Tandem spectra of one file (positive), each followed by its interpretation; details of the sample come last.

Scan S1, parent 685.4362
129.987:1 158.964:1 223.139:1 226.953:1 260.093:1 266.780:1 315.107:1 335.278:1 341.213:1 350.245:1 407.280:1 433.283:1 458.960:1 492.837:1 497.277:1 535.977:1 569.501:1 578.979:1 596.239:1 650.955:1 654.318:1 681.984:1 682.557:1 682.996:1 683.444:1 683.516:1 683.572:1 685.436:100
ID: Ion formula C42H63NaO4P+; adduct and structure open. Another ion of the same compound would help confirm this. Retention 8.6 min.

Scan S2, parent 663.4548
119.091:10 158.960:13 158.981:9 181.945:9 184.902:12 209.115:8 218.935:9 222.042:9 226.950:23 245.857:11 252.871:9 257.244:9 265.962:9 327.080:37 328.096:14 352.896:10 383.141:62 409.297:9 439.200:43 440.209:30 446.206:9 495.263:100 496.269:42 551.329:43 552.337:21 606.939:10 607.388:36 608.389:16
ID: [M+H]+ of C42H63O4P, probably Tris(2,4-di-tert-butylphenyl)phosphate, CC(C)(C)c1ccc(OP(=O)(Oc2ccc(C(C)(C)C)cc2C(C)(C)C)Oc2ccc(C(C)(C)C)cc2C(C)(C)C)c(C(C)(C)C)c1. Class: Organic phosphoric acids and derivatives. Estimated probability 0.82. Retention 8.6 min.
Structure candidates for C42H63O4P [M+H]+, most likely first: Tris(2,4-di-tert-butylphenyl)phosphate, CC(C)(C)c1ccc(OP(=O)(Oc2ccc(C(C)(C)C)cc2C(C)(C)C)Oc2ccc(C(C)(C)C)cc2C(C)(C)C)c(C(C)(C)C)c1 0.82; not listed 0.18
Fragment ions: 383.141 = C22H24O4P+; 440.209 = C26H33O4P+•; 495.263 = C30H40O4P+; 551.329 = C34H48O4P+; 552.337 = C34H49O4P+•; 607.388 = C38H56O4P+ loss of C4H8

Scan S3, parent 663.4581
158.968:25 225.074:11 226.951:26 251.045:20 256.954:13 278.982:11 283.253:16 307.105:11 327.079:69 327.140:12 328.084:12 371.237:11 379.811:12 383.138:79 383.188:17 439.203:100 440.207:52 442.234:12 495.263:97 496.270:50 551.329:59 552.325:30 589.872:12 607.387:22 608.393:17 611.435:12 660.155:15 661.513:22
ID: Ion formula C42H64O4P+; adduct and structure open. This scan alone may not settle the call. Retention 8.6 min.

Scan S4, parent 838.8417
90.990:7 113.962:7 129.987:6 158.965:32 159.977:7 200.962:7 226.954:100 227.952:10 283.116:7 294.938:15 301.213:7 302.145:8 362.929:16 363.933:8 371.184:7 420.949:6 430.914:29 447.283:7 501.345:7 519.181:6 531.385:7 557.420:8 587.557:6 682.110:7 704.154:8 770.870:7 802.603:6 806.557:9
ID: Reads as salt cluster ion (C12H12O24Na13+). This scan alone may not settle the call. Estimated probability 0.67. Retention 9.5 min.

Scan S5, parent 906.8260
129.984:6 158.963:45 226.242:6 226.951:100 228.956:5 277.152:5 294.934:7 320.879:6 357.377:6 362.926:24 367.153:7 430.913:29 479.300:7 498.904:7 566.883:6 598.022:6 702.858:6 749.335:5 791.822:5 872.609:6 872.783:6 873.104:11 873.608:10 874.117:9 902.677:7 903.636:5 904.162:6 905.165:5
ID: Reads as salt cluster ion (C13H13O26Na14+). This scan alone may not settle the call. Estimated probability 0.88. Retention 9.5 min.

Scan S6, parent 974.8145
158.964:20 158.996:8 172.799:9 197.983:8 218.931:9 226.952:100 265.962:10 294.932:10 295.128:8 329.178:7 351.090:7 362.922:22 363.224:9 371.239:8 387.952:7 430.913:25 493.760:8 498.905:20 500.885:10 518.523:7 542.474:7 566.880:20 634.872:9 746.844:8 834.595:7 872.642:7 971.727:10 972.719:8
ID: Tentative composition C63H108NO6+. Some main peaks are unassigned, so the spectrum may be mixed. Retention 9.5 min.

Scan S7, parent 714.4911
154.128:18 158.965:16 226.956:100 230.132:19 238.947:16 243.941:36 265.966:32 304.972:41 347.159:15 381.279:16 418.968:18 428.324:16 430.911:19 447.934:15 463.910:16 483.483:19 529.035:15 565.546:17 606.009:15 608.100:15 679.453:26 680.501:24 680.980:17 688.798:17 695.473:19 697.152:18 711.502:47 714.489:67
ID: Neutral losses: H2S to 680.501, H2O + NH3 to 679.453. No formula scored well. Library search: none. Retention 9.5 min.

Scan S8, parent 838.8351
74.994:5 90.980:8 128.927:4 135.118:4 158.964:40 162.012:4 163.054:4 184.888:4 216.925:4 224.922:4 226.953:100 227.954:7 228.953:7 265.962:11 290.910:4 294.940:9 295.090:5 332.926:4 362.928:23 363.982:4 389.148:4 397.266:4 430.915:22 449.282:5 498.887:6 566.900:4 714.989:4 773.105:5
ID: Reads as salt cluster ion (C9H8O17F12P2Na7+). Estimated probability 0.76. Retention 9.5 min.

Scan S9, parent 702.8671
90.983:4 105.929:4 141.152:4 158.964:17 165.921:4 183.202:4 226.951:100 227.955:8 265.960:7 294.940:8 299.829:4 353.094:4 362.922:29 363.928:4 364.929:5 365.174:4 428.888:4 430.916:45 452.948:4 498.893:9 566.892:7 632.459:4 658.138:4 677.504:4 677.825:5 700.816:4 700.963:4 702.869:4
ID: Reads as salt cluster ion (C10H6O16F6Na9+). Estimated probability 0.91. Retention 9.5 min.

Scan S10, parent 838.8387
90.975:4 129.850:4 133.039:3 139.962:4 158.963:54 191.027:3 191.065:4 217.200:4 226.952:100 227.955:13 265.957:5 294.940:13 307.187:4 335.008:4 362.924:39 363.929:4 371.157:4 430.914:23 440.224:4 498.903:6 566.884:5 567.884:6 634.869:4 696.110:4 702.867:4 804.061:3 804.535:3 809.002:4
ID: Reads as salt cluster ion (C12H12O24Na13+). Estimated probability 0.71. Retention 9.6 min.

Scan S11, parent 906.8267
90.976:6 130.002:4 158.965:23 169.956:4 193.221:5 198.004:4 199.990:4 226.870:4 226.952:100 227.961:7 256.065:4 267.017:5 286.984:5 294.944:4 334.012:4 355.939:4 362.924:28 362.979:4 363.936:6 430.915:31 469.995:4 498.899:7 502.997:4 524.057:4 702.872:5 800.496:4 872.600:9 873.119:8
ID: Reads as salt cluster ion (C13H13O26Na14+). Estimated probability 0.90. Retention 9.6 min.

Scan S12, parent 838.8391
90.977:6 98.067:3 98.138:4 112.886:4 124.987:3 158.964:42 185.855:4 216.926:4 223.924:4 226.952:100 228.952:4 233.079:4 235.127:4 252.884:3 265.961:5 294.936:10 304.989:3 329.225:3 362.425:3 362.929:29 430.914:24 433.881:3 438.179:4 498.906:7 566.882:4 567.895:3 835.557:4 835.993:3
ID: Reads as salt cluster ion (C12H12O24Na13+). Estimated probability 0.71. Retention 9.6 min.

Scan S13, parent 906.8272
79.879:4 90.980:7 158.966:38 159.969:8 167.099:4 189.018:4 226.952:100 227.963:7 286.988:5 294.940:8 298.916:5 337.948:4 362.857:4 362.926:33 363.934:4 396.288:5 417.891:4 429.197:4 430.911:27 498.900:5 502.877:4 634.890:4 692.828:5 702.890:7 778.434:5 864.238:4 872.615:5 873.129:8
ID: Reads as salt cluster ion (C13H13O26Na14+). This scan alone may not settle the call. Estimated probability 0.88. Retention 9.6 min.

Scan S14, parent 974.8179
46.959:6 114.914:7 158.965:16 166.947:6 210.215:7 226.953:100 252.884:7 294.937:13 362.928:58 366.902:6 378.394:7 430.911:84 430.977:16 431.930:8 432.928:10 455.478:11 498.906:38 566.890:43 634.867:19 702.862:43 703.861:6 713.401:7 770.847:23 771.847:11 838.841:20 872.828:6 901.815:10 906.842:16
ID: Reads as salt cluster ion (C14H14O28Na15+). Estimated probability 0.65. Retention 9.6 min.

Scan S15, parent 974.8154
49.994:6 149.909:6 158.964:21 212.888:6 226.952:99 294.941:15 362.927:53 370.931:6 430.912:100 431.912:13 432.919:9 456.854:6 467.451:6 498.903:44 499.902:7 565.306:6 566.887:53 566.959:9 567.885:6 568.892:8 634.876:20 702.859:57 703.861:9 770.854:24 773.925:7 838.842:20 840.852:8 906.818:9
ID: Reads as salt cluster ion (C14H14O28Na15+). Estimated probability 0.73. Retention 9.6 min.

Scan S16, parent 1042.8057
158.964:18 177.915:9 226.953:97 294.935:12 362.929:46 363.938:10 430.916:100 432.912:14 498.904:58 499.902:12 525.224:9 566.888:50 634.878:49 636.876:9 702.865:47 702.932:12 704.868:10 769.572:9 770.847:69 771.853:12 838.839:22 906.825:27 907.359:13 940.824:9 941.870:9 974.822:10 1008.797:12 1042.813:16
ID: Tentative composition C64H109NNaO8+. Another ion of the same compound would help confirm this. Some main peaks are unassigned, so the spectrum may be mixed. Retention 9.6 min.

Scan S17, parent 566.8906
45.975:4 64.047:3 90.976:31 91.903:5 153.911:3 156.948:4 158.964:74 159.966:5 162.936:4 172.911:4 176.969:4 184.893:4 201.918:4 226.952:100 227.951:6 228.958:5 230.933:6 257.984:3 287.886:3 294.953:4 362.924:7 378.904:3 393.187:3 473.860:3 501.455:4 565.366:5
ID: Likely inorganic or metal-containing ion. Estimated probability 0.80. Retention 9.7 min.

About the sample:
Source given for the study: Homo sapiens
Instrument: maXis
Preparation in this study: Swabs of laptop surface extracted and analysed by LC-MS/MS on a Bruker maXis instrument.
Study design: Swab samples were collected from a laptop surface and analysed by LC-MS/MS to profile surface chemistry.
Setting: laptop surface
Material: laptop surface swab
Reinjection: yes
Title: laptop v3
Tags: Laptop
